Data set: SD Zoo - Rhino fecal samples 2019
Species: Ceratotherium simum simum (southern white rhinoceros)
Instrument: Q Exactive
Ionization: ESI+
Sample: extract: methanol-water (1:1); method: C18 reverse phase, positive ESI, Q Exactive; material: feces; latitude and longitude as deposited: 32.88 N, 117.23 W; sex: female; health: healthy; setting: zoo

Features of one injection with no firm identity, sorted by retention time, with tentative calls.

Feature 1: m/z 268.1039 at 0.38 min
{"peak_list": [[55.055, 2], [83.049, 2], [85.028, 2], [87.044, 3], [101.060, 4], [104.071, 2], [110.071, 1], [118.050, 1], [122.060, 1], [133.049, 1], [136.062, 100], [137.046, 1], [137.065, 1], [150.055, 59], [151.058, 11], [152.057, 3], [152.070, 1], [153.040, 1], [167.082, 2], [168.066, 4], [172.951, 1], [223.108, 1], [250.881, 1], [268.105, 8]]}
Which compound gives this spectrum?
Likely Adenosine, Nc1ncnc2c1ncn2C1OC(CO)C(O)C1O (C10H13N5O4, [M+H]+). Class: Purine nucleosides.
Structure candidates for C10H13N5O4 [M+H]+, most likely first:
- 76% Adenosine, Nc1ncnc2c1ncn2C1OC(CO)C(O)C1O
- 24% other
Fragment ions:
- 136.062 C5H6N5+ protonated adenine
- 150.055 C8H8NO2+
- 168.066 C8H10NO3+
- 268.105 precursor

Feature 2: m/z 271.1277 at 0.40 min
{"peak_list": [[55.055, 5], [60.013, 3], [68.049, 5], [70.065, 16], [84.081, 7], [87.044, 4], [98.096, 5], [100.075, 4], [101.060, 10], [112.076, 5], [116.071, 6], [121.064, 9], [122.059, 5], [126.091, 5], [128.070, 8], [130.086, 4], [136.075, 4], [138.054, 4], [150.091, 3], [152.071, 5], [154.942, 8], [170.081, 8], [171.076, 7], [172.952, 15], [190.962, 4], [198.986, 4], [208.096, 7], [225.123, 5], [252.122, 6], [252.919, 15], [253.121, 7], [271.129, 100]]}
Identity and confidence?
Tentative composition C12H19N2O5+. A better scan would help confirm this.
Fragment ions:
- 55.055 C4H7+
- 68.049 C4H6N+
- 70.065 C4H8N+
- 84.081 C5H10N+
- 87.044 C4H7O2+
- 98.096 C6H12N+
- 100.075 C5H10NO+
- 101.060 C5H9O2+
- 112.076 C6H10NO+
- 116.071 C5H10NO2+
- 121.064 C8H9O+
- 122.059 C7H8NO+
- 126.091 C7H12NO+
- 128.070 C6H10NO2+
- 130.086 C6H12NO2+
- 136.075 C8H10NO+
- 138.054 C7H8NO2+
- 150.091 C9H12NO+
- 152.071 C8H10NO2+
- 170.081 C8H12NO3+
- 171.076 C7H11N2O3+
- 208.096 C11H14NO3+
- 225.123 C11H17N2O3+
- 271.129 precursor

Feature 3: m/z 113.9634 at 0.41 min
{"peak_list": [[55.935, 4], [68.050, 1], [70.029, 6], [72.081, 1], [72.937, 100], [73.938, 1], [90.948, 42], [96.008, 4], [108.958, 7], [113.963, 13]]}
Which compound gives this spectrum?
Likely iron adduct ion: FeC2H4NO+.

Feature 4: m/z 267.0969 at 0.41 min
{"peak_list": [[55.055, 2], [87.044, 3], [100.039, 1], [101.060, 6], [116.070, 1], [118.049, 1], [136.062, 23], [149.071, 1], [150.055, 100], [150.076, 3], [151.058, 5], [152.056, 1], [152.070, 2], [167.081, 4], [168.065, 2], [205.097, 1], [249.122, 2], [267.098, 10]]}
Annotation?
Candidate ion formulas, none certain: C12H15N2O5+, score 0.76. If right, neutral C12H14N2O5, [M+H]+. Assuming C12H15N2O5+: main product ions: 167.081 C8H11N2O2+, 150.055 C8H8NO2+, 101.060 C5H9O2+.

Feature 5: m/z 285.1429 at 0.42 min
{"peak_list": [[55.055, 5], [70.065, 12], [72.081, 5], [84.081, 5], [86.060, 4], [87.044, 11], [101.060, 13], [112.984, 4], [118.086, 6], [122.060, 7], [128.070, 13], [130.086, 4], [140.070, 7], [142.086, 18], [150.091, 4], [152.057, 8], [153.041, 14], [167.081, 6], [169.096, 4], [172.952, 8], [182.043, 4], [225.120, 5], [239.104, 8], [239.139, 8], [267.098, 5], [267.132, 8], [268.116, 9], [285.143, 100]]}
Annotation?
Tentative composition C13H21N2O5+.
Fragment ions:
- 55.055 C4H7+
- 70.065 C4H8N+
- 72.081 C4H10N+
- 84.081 C5H10N+
- 86.060 C4H8NO+
- 87.044 C4H7O2+
- 101.060 C5H9O2+
- 118.086 C5H12NO2+
- 122.060 C7H8NO+
- 128.070 C6H10NO2+
- 130.086 C6H12NO2+
- 140.070 C7H10NO2+
- 142.086 C7H12NO2+
- 150.091 C9H12NO+
- 167.081 C8H11N2O2+
- 169.096 C8H13N2O2+
- 239.139 C12H19N2O3+
- 285.143 precursor

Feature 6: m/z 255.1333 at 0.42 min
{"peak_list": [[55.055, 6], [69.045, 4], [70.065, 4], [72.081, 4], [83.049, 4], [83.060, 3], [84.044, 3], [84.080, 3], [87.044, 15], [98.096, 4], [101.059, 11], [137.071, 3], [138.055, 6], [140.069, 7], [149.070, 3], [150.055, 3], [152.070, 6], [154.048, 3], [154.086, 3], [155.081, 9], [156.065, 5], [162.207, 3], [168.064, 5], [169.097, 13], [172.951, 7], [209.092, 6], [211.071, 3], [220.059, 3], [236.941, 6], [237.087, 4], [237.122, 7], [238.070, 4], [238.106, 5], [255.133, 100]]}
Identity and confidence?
Ion formula C12H19N2O4+; adduct and structure open. A better scan would help confirm this.
Fragment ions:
- 55.055 C4H7+
- 69.045 C3H5N2+
- 70.065 C4H8N+
- 72.081 C4H10N+
- 83.049 C5H7O+
- 83.060 C4H7N2+
- 84.044 C4H6NO+
- 84.080 C5H10N+
- 87.044 C4H7O2+
- 98.096 C6H12N+
- 101.059 C5H9O2+
- 137.071 C7H9N2O+
- 138.055 C7H8NO2+
- 149.070 C8H9N2O+
- 150.055 C8H8NO2+
- 152.070 C8H10NO2+
- 154.086 C8H12NO2+
- 155.081 C7H11N2O2+
- 156.065 C7H10NO3+
- 169.097 C8H13N2O2+
- 209.092 C10H13N2O3+
- 211.071 C9H11N2O4+
- 255.133 precursor

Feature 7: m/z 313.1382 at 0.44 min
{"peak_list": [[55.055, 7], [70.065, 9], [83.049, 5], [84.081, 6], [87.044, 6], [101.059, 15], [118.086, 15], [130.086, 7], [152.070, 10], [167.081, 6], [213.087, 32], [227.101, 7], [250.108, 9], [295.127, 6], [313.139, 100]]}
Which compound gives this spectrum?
Tentative composition C14H21N2O6+. A better scan would help confirm this.
Structure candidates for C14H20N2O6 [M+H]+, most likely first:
- 12% CC(C)(C)OC(=O)N1CCCC1C(=O)ON1C(=O)CCC1=O
- 88% other
Fragment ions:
- 55.055 C4H7+
- 70.065 C4H8N+
- 83.049 C5H7O+
- 84.081 C5H10N+
- 87.044 C4H7O2+
- 101.059 C5H9O2+
- 118.086 C5H12NO2+
- 130.086 C6H12NO2+
- 152.070 C8H10NO2+
- 167.081 C8H11N2O2+
- 213.087 C9H13N2O4+
- 313.139 precursor

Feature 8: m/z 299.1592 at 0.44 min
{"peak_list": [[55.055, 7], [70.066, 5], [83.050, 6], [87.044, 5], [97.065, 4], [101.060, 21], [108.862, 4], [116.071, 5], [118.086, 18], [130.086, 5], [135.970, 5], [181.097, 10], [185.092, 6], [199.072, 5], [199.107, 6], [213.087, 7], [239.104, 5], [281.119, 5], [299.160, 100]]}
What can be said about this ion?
Tentative composition C14H23N2O5+. A better scan would help confirm this.
Fragment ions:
- 55.055 C4H7+
- 70.066 C4H8N+
- 83.050 C5H7O+
- 87.044 C4H7O2+
- 97.065 C6H9O+
- 101.060 C5H9O2+
- 116.071 C5H10NO2+
- 118.086 C5H12NO2+
- 130.086 C6H12NO2+
- 181.097 C9H13N2O2+
- 185.092 C8H13N2O3+
- 199.072 C8H11N2O4+
- 199.107 C9H15N2O3+
- 213.087 C9H13N2O4+
- 299.160 precursor

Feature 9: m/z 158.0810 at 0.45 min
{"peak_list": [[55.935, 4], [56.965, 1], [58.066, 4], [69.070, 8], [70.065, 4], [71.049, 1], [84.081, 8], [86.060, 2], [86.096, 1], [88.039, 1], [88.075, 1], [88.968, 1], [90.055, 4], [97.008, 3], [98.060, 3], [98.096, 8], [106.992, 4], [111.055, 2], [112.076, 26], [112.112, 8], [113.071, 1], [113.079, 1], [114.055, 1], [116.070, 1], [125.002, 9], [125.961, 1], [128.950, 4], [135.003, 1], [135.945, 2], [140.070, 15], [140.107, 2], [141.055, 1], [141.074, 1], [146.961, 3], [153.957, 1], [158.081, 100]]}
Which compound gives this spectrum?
C7H12NO3+; most likely C7H11NO3 as [M+H]+. No structure assigned.
Fragment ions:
- 58.066 C3H8N+
- 69.070 C5H9+
- 70.065 C4H8N+
- 84.081 C5H10N+
- 86.060 C4H8NO+
- 86.096 C5H12N+
- 88.075 C4H10NO+
- 90.055 C3H8NO2+
- 98.060 C5H8NO+
- 112.076 C6H10NO+
- 114.055 C5H8NO2+
- 116.070 C5H10NO2+
- 140.070 C7H10NO2+
- 158.081 precursor

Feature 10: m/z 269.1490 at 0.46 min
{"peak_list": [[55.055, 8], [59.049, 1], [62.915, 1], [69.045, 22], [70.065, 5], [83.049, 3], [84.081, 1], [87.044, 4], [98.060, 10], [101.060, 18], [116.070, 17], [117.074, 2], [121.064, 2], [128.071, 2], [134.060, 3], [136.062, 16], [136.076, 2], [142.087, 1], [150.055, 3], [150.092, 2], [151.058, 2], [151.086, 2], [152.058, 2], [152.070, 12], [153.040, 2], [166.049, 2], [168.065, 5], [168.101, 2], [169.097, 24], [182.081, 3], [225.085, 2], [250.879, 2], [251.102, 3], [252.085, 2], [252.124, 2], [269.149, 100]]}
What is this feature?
Tentative composition C13H21N2O4+. A better scan would help confirm this.
Fragment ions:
- 55.055 C4H7+
- 59.049 C3H7O+
- 69.045 C3H5N2+
- 70.065 C4H8N+
- 83.049 C5H7O+
- 84.081 C5H10N+
- 87.044 C4H7O2+
- 98.060 C5H8NO+
- 101.060 C5H9O2+
- 116.070 C5H10NO2+
- 121.064 C8H9O+
- 128.071 C6H10NO2+
- 134.060 C8H8NO+
- 136.076 C8H10NO+
- 142.087 C7H12NO2+
- 150.055 C8H8NO2+
- 150.092 C9H12NO+
- 151.086 C8H11N2O+
- 152.070 C8H10NO2+
- 166.049 C8H8NO3+
- 168.065 C8H10NO3+
- 168.101 C9H14NO2+
- 169.097 C8H13N2O2+
- 182.081 C9H12NO3+
- 269.149 precursor

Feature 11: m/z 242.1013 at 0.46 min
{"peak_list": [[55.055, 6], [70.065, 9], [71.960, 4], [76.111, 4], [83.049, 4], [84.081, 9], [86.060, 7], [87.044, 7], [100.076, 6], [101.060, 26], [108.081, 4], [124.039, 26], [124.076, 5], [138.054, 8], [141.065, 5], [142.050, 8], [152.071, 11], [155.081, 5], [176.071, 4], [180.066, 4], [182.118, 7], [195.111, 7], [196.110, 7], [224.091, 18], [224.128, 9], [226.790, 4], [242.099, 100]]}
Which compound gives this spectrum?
Neutral losses: H2O to 224.091. Low-mass fragments fit 152.071 C8H10NO2+, 142.050 C6H8NO3+, 124.076 C7H10NO+, 124.039 C6H6NO2+, 108.081 C7H10N+, 101.060 C5H9O2+, 100.076 C5H10NO+, 87.044 C4H7O2+, 86.060 C4H8NO+, 84.081 C5H10N+, 83.049 C5H7O+, 70.065 C4H8N+, 55.055 C4H7+. Commonly read as 84.081 (lysine or pipecolate immonium), 70.065 (proline immonium), though other structures fit.

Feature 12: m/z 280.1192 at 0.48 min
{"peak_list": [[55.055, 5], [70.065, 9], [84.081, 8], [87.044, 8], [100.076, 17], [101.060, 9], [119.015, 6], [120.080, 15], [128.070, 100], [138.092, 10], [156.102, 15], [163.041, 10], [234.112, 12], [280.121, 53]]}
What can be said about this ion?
Low-mass fragments fit 156.102 C8H14NO2+, 138.092 C8H12NO+, 128.070 C6H10NO2+, 101.060 C5H9O2+, 100.076 C5H10NO+, 87.044 C4H7O2+, 84.081 C5H10N+, 70.065 C4H8N+, 55.055 C4H7+.

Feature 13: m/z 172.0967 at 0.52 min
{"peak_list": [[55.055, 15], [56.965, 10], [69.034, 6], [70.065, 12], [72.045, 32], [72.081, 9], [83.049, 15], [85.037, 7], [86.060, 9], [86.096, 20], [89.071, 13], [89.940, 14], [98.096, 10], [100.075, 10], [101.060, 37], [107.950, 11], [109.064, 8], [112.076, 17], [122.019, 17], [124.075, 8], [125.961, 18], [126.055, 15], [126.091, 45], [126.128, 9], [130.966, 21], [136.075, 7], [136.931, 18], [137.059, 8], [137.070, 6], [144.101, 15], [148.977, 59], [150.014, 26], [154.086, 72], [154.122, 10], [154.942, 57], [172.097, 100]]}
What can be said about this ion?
C8H14NO3+; most likely C8H13NO3 as [M+H]+. No structure assigned.
Fragment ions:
- 55.055 C4H7+
- 69.034 C4H5O+
- 70.065 C4H8N+
- 72.045 C3H6NO+
- 72.081 C4H10N+
- 83.049 C5H7O+
- 86.060 C4H8NO+
- 86.096 C5H12N+
- 98.096 C6H12N+
- 100.075 C5H10NO+
- 101.060 C5H9O2+
- 109.064 C7H9O+
- 112.076 C6H10NO+
- 124.075 C7H10NO+
- 126.055 C6H8NO2+
- 126.091 C7H12NO+
- 136.075 C8H10NO+
- 137.059 C8H9O2+
- 144.101 C7H14NO2+
- 154.086 C8H12NO2+
- 172.097 precursor

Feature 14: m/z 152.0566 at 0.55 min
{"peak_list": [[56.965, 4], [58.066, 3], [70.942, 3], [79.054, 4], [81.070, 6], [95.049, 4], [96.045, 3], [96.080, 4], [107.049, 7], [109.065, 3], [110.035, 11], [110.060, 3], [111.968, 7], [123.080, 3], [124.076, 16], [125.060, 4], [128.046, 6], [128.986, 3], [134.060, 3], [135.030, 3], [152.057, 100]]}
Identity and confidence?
Ion formula C5H6N5O+; adduct and structure open.

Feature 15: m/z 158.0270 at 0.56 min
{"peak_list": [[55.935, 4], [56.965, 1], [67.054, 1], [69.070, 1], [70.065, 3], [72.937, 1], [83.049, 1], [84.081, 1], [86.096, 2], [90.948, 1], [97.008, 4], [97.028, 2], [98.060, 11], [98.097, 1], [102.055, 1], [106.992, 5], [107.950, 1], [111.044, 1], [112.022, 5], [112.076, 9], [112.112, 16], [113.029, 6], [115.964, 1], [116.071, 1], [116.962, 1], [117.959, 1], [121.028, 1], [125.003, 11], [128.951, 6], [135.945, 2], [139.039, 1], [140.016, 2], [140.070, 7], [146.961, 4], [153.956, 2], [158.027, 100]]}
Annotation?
Tentative composition C6H8NO2S+. This spectrum alone may not be enough to confirm it.
